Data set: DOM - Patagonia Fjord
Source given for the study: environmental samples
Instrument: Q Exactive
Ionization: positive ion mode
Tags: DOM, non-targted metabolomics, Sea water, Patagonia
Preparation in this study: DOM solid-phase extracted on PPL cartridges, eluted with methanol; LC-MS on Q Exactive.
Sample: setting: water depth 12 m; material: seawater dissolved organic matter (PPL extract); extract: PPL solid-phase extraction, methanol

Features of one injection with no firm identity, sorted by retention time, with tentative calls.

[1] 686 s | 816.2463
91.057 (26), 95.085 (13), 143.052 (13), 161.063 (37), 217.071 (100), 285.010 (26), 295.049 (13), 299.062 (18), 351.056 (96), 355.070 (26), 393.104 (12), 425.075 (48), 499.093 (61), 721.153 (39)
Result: Small ions: 95.085 C7H11+. No formula scored well. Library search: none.

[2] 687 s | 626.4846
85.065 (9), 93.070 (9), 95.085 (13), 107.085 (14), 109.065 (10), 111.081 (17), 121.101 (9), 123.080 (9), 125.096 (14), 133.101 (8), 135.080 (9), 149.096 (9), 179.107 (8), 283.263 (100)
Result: Ion formula probably C32H68NO10+. This spectrum alone may not be enough to confirm it. (p = 0.68).
Peaks:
  283.263 = C18H35O2+
  179.107 = C11H15O2+
  125.096 = C8H13O+
  111.081 = C7H11O+
  109.065 = C7H9O+
  107.085 = C8H11+
  95.085 = C7H11+
  93.070 = C7H9+
  85.065 = C5H9O+

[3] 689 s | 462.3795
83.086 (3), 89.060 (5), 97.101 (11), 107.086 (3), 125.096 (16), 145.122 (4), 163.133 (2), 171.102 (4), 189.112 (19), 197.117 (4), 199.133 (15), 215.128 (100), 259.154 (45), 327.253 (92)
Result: Ion formula probably C25H52NO6+. This ion alone may not settle the call. (p = 0.73).
Peaks:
  215.128 = C11H19O4+
  199.133 = C11H19O3+
  189.112 = C9H17O4+
  125.096 = C8H13O+
  97.101 = C7H13+

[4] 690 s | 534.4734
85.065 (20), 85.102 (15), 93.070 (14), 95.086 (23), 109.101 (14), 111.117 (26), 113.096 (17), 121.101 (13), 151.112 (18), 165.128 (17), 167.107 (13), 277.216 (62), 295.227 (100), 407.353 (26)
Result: Candidate ion formulas, none certain: C30H64NO6+ 0.57. The first would be C30H60O6 as [M+NH4]+. Under C30H64NO6+: assigned ions: 277.216 C18H29O2+, 167.107 C10H15O2+, 165.128 C11H17O+, 151.112 C10H15O+, 113.096 C7H13O+, 111.117 C8H15+, 109.101 C8H13+, 95.086 C7H11+, 93.070 C7H9+, 85.102 C6H13+, 85.065 C5H9O+. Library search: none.

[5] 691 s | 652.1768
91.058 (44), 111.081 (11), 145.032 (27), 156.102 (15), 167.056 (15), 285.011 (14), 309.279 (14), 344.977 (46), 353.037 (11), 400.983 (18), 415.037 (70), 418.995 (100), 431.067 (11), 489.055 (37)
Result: Small ions: 156.102 C8H14NO2+, 111.081 C7H11O+. No formula scored well. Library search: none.

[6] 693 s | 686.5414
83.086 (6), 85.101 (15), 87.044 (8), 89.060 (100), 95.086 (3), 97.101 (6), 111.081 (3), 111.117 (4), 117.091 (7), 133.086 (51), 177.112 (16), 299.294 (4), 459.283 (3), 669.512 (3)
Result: [M+NH4]+ of C35H72O11; a weak lead is CCCCCCCCCCCCCCCOCCOCCOCCOCCOCCOCCOCCOCCOCCOCCO or something close to it. Class: Organooxygen compounds. (p = 0.52).
Peaks:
  177.112 = C8H17O4+
  117.091 = C6H13O2+
  111.117 = C8H15+
  97.101 = C7H13+
  89.060 = C4H9O2+
  87.044 = C4H7O2+
  85.101 = C6H13+
  83.086 = C6H11+
Possible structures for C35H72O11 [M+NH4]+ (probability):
  CCCCCCCCCCCCCCCOCCOCCOCCOCCOCCOCCOCCOCCOCCOCCO 40%
  something else 60%

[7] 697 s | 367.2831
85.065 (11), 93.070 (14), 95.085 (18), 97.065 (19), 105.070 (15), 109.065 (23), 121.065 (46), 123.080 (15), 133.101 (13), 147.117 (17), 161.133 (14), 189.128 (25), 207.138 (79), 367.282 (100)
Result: Ion C22H39O4+, likely [M+H]+ of C22H38O4; structure open. (p = 0.79).
Peaks:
  367.282 = precursor
  207.138 = C13H19O2+ loss of C9H20O2
  189.128 = C13H17O+ loss of C9H22O3
  161.133 = C12H17+
  147.117 = C11H15+
  121.065 = C8H9O+
  109.065 = C7H9O+
  105.070 = C8H9+
  97.065 = C6H9O+
  95.085 = C7H11+
  93.070 = C7H9+
  85.065 = C5H9O+

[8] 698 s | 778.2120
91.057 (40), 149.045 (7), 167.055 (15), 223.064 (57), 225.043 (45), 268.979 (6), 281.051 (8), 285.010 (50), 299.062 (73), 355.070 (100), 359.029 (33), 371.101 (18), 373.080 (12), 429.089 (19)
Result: Likely siloxane background ion. (p = 0.95)

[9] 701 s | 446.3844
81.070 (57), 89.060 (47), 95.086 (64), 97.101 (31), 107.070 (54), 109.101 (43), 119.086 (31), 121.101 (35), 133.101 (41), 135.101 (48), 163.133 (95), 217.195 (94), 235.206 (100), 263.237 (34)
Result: Ion formula probably C25H52NO5+. (p = 0.64).
Peaks:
  235.206 = C16H27O+
  217.195 = C16H25+
  163.133 = C8H19O3+
  135.101 = C6H15O3+
  119.086 = C9H11+
  109.101 = C8H13+
  107.070 = C4H11O3+
  97.101 = C7H13+
  95.086 = C7H11+
  81.070 = C6H9+

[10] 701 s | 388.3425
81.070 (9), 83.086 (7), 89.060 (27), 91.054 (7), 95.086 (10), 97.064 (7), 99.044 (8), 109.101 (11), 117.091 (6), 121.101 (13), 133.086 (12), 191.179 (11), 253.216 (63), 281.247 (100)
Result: Ion formula probably C22H46NO4+. Much of the strong signal is not assigned to this ion.

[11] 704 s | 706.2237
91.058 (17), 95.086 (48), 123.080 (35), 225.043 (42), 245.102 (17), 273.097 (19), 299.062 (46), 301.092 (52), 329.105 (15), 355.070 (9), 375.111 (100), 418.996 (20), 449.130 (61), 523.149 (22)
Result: Small ions: 95.086 C7H11+. No formula scored well. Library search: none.

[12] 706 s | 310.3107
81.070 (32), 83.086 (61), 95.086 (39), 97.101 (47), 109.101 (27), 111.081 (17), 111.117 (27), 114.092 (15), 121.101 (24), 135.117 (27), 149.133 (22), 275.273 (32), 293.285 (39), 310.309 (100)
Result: Likely the lipid FA 20:1 amide (C20H39NO, [M+H]+). (p = 0.88).
Peaks:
  310.309 = precursor
  293.285 = C20H37O+ loss of NH3
  275.273 = C20H35+ loss of H2O + NH3
  149.133 = C11H17+ loss of C9H23NO
  135.117 = C10H15+ loss of C10H25NO
  114.092 = C6H12NO+ loss of C14H28
  111.117 = C8H15+ loss of C12H25NO
  111.081 = C7H11O+ loss of C13H29N
  109.101 = C8H13+
  97.101 = C7H13+
  95.086 = C7H11+
  83.086 = C6H11+
  81.070 = C6H9+

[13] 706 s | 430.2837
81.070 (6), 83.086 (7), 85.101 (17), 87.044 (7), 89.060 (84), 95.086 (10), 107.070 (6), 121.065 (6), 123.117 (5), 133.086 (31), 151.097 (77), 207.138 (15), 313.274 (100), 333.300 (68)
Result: Composition C19H44NO7S+; not identified further. Class: Organic sulfuric acids and derivatives. A better scan would help confirm this. (p = 0.93).
Peaks:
  333.300 = C19H41O4+ loss of H3NO3S
  207.138 = C13H19O2+
  151.097 = C6H15O4+
  123.117 = C9H15+
  121.065 = C8H9O+
  107.070 = C4H11O3+
  95.086 = C7H11+
  89.060 = C4H9O2+
  87.044 = C4H7O2+
  85.101 = C6H13+
  83.086 = C6H11+
  81.070 = C6H9+

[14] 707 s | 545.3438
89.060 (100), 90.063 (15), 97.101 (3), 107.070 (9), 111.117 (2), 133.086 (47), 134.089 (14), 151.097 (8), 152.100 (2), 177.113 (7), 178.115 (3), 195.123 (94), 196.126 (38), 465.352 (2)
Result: Small ions: 151.097 C6H15O4+, 107.070 C4H11O3+, 89.060 C4H9O2+. Commonly read as 89.060 (polyethylene glycol unit), though other structures fit. Candidate ion formulas, none certain: C27H49N2O9+ 0.25. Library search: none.

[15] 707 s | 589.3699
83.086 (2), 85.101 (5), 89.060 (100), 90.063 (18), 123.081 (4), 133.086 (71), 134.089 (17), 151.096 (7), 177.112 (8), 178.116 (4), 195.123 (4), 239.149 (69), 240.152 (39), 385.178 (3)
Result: Small ions: 151.096 C6H15O4+, 89.060 C4H9O2+. Commonly read as 89.060 (polyethylene glycol unit), though other structures fit. No formula scored well. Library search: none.

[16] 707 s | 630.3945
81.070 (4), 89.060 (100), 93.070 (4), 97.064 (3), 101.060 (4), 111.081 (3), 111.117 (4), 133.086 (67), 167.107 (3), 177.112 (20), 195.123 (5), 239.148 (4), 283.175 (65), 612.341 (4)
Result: Small ions: 89.060 C4H9O2+. Commonly read as 89.060 (polyethylene glycol unit), though other structures fit. No formula scored well. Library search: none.

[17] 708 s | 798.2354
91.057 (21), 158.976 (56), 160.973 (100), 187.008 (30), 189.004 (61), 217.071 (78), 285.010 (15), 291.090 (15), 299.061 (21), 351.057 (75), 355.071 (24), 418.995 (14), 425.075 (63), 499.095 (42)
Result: No formula scored well. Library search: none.

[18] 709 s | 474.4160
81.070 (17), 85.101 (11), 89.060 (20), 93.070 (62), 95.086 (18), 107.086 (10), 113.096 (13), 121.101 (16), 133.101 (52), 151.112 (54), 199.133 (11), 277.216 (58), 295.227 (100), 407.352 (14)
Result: Ion C27H56NO5+, likely [M+NH4]+ of C27H52O5; structure open. A better scan would help confirm this. (p = 0.78).
Peaks:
  407.352 = C26H47O3+ loss of CH9NO2
  199.133 = C11H19O3+
  151.112 = C10H15O+
  113.096 = C7H13O+
  107.086 = C8H11+
  95.086 = C7H11+
  93.070 = C7H9+
  85.101 = C6H13+
  81.070 = C6H9+

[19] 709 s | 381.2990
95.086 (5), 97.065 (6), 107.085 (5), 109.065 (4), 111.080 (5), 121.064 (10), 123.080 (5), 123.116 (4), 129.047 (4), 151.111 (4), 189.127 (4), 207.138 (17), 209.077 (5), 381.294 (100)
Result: Small ions: 109.065 C7H9O+, 107.085 C8H11+, 97.065 C6H9O+, 95.086 C7H11+. No formula scored well. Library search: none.

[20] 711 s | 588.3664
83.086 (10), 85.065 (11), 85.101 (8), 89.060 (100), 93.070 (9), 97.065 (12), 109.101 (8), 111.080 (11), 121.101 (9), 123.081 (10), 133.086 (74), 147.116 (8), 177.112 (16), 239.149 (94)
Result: Small ions: 111.080 C7H11O+, 109.101 C8H13+, 97.065 C6H9O+, 93.070 C7H9+, 89.060 C4H9O2+, 85.101 C6H13+, 85.065 C5H9O+, 83.086 C6H11+. Commonly read as 89.060 (polyethylene glycol unit), though other structures fit. Candidate ion formulas, none certain: C30H55NO8P+ 0.36. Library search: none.

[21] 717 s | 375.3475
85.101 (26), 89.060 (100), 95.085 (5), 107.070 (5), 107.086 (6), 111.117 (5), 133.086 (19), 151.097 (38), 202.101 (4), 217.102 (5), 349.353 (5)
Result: [M+H]+ of C22H46O4; a weak lead is 2-[2-(2-hexadecoxyethoxy)ethoxy]ethanol, CCCCCCCCCCCCCCCCOCCOCCOCCO or something close to it. (p = 0.70).
Peaks:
  151.097 = C6H15O4+
  111.117 = C8H15+
  107.086 = C8H11+
  107.070 = C4H11O3+
  95.085 = C7H11+
  85.101 = C6H13+
Possible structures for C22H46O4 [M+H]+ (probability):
  2-[2-(2-hexadecoxyethoxy)ethoxy]ethanol, CCCCCCCCCCCCCCCCOCCOCCOCCO 70%
  something else 30%

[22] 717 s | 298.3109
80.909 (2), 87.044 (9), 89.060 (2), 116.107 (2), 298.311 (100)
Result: Ion C19H40NO+, likely [M+H]+ of C19H39NO; structure open.

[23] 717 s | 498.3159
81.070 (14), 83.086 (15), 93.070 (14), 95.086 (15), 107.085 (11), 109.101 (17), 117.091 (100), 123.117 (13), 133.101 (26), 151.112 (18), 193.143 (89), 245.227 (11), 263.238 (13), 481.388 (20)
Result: Small ions: 151.112 C10H15O+, 123.117 C9H15+, 117.091 C6H13O2+, 109.101 C8H13+, 107.085 C8H11+, 95.086 C7H11+, 93.070 C7H9+, 83.086 C6H11+, 81.070 C6H9+. No formula scored well. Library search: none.

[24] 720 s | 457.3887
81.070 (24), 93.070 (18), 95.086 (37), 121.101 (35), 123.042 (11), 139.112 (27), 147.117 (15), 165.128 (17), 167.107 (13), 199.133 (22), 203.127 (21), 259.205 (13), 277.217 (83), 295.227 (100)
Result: Small ions: 167.107 C10H15O2+, 147.117 C11H15+, 139.112 C9H15O+, 95.086 C7H11+, 93.070 C7H9+, 81.070 C6H9+. Candidate ion formulas, none certain: C27H53O5+ 0.14. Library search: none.

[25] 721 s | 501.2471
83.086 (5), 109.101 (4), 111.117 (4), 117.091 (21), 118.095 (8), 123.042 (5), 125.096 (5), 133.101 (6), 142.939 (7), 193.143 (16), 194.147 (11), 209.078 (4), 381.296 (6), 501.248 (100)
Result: Small ions: 125.096 C8H13O+, 117.091 C6H13O2+, 111.117 C8H15+, 109.101 C8H13+, 83.086 C6H11+. No formula scored well. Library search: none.

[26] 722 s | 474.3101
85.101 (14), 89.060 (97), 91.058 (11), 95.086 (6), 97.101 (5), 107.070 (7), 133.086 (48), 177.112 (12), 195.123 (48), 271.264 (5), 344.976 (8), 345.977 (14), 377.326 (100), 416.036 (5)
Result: [M+NH4]+ of C21H44O8S; a weak lead is CCCCCCCCCCCCCOCCOCCOCCOCCOS(=O)(=O)O or something close to it. (p = 0.61).
Peaks:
  377.326 = C21H45O5+ loss of H3NO3S
  195.123 = C8H19O5+
  177.112 = C8H17O4+
  107.070 = C4H11O3+
  97.101 = C7H13+
  95.086 = C7H11+
  91.058 = C4H11S+
  89.060 = C4H9O2+
  85.101 = C6H13+
Possible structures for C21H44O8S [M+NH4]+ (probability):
  CCCCCCCCCCCCCOCCOCCOCCOCCOS(=O)(=O)O 61%
  something else 39%

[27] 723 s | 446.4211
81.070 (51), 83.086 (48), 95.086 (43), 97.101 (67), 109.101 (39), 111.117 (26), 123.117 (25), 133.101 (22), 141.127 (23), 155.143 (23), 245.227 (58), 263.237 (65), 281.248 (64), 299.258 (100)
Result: Composition C26H56NO4+; not identified further. This ion alone may not settle the call. (p = 0.95).
Peaks:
  245.227 = C18H29+
  155.143 = C10H19O+
  141.127 = C9H17O+
  123.117 = C9H15+
  111.117 = C8H15+
  109.101 = C8H13+
  97.101 = C7H13+
  95.086 = C7H11+
  83.086 = C6H11+
  81.070 = C6H9+

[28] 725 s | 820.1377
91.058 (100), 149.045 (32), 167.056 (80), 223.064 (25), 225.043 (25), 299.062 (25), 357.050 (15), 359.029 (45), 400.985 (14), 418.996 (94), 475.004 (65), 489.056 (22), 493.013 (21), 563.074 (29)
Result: Likely siloxane background ion. (p = 0.95)

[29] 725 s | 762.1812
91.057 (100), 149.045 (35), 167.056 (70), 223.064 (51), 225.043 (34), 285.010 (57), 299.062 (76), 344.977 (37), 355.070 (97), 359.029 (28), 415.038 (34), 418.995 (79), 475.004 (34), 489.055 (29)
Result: Likely siloxane background ion. (p = 0.95)
